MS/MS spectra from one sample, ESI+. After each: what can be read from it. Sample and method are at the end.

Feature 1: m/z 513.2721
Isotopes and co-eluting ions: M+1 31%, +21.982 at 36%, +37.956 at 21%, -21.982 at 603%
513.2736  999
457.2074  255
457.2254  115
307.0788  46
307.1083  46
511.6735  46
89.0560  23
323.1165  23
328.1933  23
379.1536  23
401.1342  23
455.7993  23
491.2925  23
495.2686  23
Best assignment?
C28H43NaO5P+; most likely C28H43O5P as [M+Na]+. No structure assigned. Another ion of the same compound would help confirm this. Eluted at 21 s.
Annotated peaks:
  457.2074: C24H35NaO5P+ loss of C4H8
  513.2736: C28H43NaO5P+ precursor

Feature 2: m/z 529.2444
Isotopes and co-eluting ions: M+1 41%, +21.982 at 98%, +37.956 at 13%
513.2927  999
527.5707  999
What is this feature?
Ion formula probably C28H43KO5P+. Another ion of the same compound would help confirm this. Eluted at 21 s.

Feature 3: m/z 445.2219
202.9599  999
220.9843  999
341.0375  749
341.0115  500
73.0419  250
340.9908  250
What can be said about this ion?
Ion formula probably C20H38NaO7S+. Another ion of the same compound would help confirm this. Eluted at 22 s.

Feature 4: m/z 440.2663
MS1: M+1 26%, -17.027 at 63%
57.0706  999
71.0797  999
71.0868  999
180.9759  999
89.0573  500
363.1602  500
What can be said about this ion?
[M+NH4]+ of C20H38O7S; best candidate, uncertain: Docusate, CCCCC(CC)COC(=O)CC(C(=O)OCC(CC)CCCC)S(=O)(=O)O. Much of the strong signal is not assigned to this ion. Eluted at 23 s.

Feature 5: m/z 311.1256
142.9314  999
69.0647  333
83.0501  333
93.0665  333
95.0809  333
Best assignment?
Ion formula probably C19H19O4+. Possibly formed in the source. Much of the strong signal is not assigned to this ion. Eluted at 24 s.

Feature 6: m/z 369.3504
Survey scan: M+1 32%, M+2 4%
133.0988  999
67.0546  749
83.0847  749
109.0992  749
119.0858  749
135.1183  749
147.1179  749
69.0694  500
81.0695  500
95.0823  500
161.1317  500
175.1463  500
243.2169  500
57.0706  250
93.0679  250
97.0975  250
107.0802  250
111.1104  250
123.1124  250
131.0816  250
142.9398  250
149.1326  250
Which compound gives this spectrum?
By mass alone: 149.1326 C11H17+, 119.0858 C9H11+, 107.0802 C3H11N2O2+, 83.0847 C6H11+, 69.0694 C5H9+, 67.0546 C5H7+, 57.0706 C4H9+. No confident formula. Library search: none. Eluted at 24 s.

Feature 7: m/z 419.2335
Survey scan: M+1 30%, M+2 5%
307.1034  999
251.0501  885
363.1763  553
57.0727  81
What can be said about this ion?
Ion formula C24H36O4P+; adduct and structure open. Possibly formed in the source. Much of the strong signal is not assigned to this ion. Eluted at 24 s.

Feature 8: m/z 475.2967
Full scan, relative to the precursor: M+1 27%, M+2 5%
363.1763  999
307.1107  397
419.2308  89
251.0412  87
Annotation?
Ion formula C28H44O4P+; adduct and structure open. This scan alone may not settle the call. Much of the strong signal is not assigned to this ion. Eluted at 24 s.

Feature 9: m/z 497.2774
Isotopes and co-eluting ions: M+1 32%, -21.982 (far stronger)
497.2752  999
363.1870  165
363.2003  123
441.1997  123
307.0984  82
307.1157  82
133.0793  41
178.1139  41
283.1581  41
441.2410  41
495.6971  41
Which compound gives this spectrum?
Ion formula C28H43NaO4P+; adduct and structure open. Another ion of the same compound would help confirm this. Eluted at 24 s.

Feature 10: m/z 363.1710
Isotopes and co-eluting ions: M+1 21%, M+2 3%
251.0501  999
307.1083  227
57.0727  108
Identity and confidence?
Ion formula C20H28O4P+; adduct and structure open. This scan alone may not settle the call. Much of the strong signal is not assigned to this ion. Eluted at 24 s.

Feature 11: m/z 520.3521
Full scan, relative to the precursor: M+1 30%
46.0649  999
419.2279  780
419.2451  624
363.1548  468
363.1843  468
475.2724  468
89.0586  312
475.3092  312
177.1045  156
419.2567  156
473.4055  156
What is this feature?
By mass alone: 89.0586 C4H9O2+, 46.0649 C2H8N+. No confident formula. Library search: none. Eluted at 25 s.

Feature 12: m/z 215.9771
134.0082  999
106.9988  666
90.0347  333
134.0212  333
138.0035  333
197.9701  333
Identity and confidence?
Ion formula probably C7H6NO3S2+. Much of the strong signal is not assigned to this ion. Eluted at 25 s.

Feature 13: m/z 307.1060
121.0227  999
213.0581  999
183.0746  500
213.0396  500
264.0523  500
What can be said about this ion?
Ion formula probably C16H20O4P+. Possibly formed in the source. Much of the strong signal is not assigned to this ion. Eluted at 25 s.

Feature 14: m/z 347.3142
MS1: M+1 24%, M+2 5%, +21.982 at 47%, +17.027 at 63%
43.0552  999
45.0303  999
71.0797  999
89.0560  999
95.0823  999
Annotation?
Ion formula probably C20H43O4+. This scan alone may not settle the call. Much of the strong signal is not assigned to this ion. Eluted at 25 s.

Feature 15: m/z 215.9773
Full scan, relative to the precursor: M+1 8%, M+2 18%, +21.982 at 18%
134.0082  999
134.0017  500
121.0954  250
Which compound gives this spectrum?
Ion formula C7H6NO3S2+; adduct and structure open. This scan alone may not settle the call. Much of the strong signal is not assigned to this ion. Eluted at 26 s.

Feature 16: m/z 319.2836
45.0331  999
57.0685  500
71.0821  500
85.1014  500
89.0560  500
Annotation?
[M+H]+ of C18H38O4; probably Triethylene Glycol Monododecyl Ether, CCCCCCCCCCCCOCCOCCOCCO or a near isomer. Class: Organooxygen compounds. Eluted at 26 s.
Candidates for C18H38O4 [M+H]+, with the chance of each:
  Triethylene Glycol Monododecyl Ether, CCCCCCCCCCCCOCCOCCOCCO: 0.80
  2-[2-[2-(3-methylundecoxy)ethoxy]ethoxy]ethanol, CCCCCCCCC(C)CCOCCOCCOCCO: 0.04
  2-[2-[2-(5-methylundecoxy)ethoxy]ethoxy]ethanol, CCCCCCC(C)CCCCOCCOCCOCCO: 0.04
  none of these: 0.12
Annotated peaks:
  45.0331: C2H5O+
  57.0685: C4H9+
  85.1014: C6H13+

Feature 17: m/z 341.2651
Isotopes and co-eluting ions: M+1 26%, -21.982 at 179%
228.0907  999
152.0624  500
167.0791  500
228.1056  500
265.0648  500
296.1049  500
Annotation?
Ion formula C18H38NaO4+; adduct and structure open. Another ion of the same compound would help confirm this. Eluted at 26 s.

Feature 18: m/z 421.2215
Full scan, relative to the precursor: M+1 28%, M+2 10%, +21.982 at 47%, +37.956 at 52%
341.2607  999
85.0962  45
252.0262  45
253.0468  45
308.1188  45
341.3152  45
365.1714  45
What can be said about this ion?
Ion formula C18H38NaO7S+; adduct and structure open. Another ion of the same compound would help confirm this. Much of the strong signal is not assigned to this ion. Eluted at 26 s.

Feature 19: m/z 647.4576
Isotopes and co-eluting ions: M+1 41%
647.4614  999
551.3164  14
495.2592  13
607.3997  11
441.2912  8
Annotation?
Ion formula probably C42H64O3P+. Eluted at 26 s.

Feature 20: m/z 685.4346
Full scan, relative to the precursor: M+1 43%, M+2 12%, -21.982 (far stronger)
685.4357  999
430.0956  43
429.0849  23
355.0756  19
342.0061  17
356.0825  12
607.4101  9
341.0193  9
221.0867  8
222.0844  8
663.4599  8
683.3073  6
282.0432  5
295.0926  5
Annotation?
Ion formula probably C42H63NaO4P+. Another ion of the same compound would help confirm this. Eluted at 27 s.

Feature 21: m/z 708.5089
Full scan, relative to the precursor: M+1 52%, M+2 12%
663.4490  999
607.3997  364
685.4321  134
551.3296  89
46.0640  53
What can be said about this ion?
Mass differences fit C2H7N to 663.4490. By mass alone: 46.0640 C2H8N+. No confident formula. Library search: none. Eluted at 27 s.

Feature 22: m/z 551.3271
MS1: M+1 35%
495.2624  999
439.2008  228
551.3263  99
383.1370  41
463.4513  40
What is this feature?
C34H48O4P+; most likely C34H47O4P as [M+H]+. No structure assigned. Eluted at 27 s.
Candidates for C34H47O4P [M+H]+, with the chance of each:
  bis(2,4-ditert-butylphenyl) phenyl phosphate, CC(C)(C)c1ccc(OP(=O)(Oc2ccccc2)Oc2ccc(C(C)(C)C)cc2C(C)(C)C)c(C(C)(C)C)c1: 0.28
  CC(C)(C)c1ccc(OP(=O)(Oc2ccc(C(C)(C)C)cc2)Oc2ccc(C(C)(C)C)cc2C(C)(C)C)cc1 (in silico): 0.03
  none of these: 0.69
Annotated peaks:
  383.1370: C22H24O4P+
  439.2008: C26H32O4P+
  495.2624: C30H40O4P+ loss of C4H8
  551.3263: C34H48O4P+ precursor

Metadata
Sample origin: Homo sapiens
Acquired on: ABI Sciex 6600 TripleTOF
Material: Cultured cells
Genotype: wild type
Strain: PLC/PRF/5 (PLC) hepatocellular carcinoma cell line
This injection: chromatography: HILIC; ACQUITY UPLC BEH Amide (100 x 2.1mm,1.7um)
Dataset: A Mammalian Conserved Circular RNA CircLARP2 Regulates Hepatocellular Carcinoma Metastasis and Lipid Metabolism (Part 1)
